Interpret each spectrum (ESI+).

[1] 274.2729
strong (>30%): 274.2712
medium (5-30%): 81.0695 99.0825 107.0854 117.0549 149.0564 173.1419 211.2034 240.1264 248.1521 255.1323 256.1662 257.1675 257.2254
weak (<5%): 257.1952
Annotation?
Tentative composition C16H36NO2+. This scan alone may not settle the call. RT = 4.7 min

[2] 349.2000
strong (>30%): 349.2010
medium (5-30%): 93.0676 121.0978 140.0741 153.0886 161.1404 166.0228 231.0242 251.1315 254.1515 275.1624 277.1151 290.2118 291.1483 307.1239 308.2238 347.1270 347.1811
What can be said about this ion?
Tentative composition C18H30NaO5+. Another ion of the same compound would help confirm this. RT = 4.8 min

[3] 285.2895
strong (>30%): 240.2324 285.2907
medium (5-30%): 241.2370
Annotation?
Likely N-[3-(Dimethylamino)propyl]dodecanamide, CCCCCCCCCCCC(=O)NCCCN(C)C or a close isomer (C17H36N2O, [M+H]+). Likely class: Fatty Acyls. Confidence 0.90. RT = 4.7 min.
Annotated peaks: 285.2907 C17H37N2O+ precursor; 240.2324 C15H30NO+
Structure candidates for C17H36N2O [M+H]+, most likely first: N-[3-(Dimethylamino)propyl]dodecanamide, CCCCCCCCCCCC(=O)NCCCN(C)C (0.90); not listed (0.10)

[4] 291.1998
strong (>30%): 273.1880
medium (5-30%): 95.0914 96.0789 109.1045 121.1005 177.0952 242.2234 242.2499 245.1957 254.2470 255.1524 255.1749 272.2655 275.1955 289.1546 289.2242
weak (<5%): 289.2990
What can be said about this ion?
C15H31O3S+; most likely C15H30O3S as [M+H]+. No structure assigned. This scan alone may not settle the call. Confidence 0.79. RT = 4.8 min.
Annotated peaks: 273.1880 C15H29O2S+; 177.0952 C8H17O2S+; 121.1005 C9H13+

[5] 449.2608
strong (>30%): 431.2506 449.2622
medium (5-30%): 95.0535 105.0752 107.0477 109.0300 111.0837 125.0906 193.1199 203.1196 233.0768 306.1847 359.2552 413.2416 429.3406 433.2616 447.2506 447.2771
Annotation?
Mass differences fit H2O to 431.2506, 2 H2O to 413.2416. No confident formula. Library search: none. RT = 4.9 min

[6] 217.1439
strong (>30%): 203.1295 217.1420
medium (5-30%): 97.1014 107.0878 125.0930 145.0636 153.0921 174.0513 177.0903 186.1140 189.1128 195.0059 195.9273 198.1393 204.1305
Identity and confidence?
The ion is C11H21O4+. This scan alone may not settle the call. RT = 4.9 min

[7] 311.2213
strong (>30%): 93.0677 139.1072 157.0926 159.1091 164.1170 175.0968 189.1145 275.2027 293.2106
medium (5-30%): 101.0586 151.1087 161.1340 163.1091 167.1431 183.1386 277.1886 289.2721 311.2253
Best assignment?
C18H31O4+; most likely C18H30O4 as [M+H]+. No structure assigned. Much of the strong signal is not assigned to this ion. RT = 5.0 min

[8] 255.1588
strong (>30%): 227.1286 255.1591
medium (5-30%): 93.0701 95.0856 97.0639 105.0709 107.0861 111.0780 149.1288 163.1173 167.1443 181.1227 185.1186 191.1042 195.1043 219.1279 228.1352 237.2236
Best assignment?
Tentative composition C14H23O4+. Confidence 0.63. RT = 4.9 min.
Annotated peaks: 255.1591 C14H23O4+ precursor; 227.1286 C12H19O4+; 181.1227 C11H17O2+; 107.0861 C8H11+; 105.0709 C8H9+; 97.0639 C6H9O+; 95.0856 C7H11+; 93.0701 C7H9+
Structure candidates for C14H22O4 [M+H]+, most likely first: CCOC(=O)CC1(C)CCC2C1C(=O)OC2(C)C (0.07); ethyl 2,4-dioxo-6-pentylcyclohexane-1-carboxylate, CCCCCC1CC(=O)CC(=O)C1C(=O)OCC (0.03); not listed (0.90)

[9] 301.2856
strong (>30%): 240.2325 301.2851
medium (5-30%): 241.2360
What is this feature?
Likely lauramidopropyl dimethylamine oxide, CCCCCCCCCCCC(=O)NCCC[N+](C)(C)[O-] or a close isomer (C17H36N2O2, [M+H]+). Likely class: Fatty Acyls. Confidence 0.76. RT = 4.8 min.
Annotated peaks: 301.2851 C17H37N2O2+ precursor; 240.2325 C15H30NO+
Structure candidates for C17H36N2O2 [M+H]+, most likely first: lauramidopropyl dimethylamine oxide, CCCCCCCCCCCC(=O)NCCC[N+](C)(C)[O-] (0.76); not listed (0.24)

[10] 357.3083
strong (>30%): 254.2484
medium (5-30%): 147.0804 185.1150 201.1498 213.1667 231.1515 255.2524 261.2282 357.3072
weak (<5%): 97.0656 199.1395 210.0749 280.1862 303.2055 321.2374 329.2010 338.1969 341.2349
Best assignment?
Tentative composition C20H41N2O3+. This scan alone may not settle the call. Confidence 0.86. RT = 4.9 min.
Annotated peaks: 357.3072 C20H41N2O3+ precursor; 254.2484 C16H32NO+; 201.1498 C11H21O3+; 147.0804 C10H11O+

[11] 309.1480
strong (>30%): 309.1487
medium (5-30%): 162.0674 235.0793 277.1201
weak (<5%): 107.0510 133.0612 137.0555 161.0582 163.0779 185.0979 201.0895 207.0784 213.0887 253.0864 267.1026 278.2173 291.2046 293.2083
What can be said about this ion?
Tentative composition C20H21O3+. RT = 4.8 min

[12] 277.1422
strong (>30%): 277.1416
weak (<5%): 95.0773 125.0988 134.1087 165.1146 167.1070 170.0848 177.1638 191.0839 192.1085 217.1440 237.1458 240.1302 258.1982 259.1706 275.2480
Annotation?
Tentative composition C14H22NaO4+. This scan alone may not settle the call. RT = 4.9 min

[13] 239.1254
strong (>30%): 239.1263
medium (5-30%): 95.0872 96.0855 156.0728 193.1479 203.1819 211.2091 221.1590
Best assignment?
Tentative composition C11H20NaO4+. This scan alone may not settle the call. RT = 4.9 min

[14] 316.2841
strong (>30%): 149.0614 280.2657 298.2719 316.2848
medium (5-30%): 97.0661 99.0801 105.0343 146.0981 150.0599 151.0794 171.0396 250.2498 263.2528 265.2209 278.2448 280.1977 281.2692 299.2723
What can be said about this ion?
The ion is C18H38NO3+. This scan alone may not settle the call. RT = 4.9 min

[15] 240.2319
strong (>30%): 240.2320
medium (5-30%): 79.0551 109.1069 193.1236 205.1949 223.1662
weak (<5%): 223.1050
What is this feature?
Tentative composition C15H30NO+. May be an in-source fragment. RT = 4.8 min

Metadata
Species: Homo sapiens
Instrument: maXis
Preparation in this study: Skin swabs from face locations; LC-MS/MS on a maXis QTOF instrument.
Material: facial skin swab
Treatment: Colgate facial cleanser
Time: day 14, 24 hours after use
Dataset: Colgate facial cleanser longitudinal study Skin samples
Keywords: Facial cleanser, skin, temporal
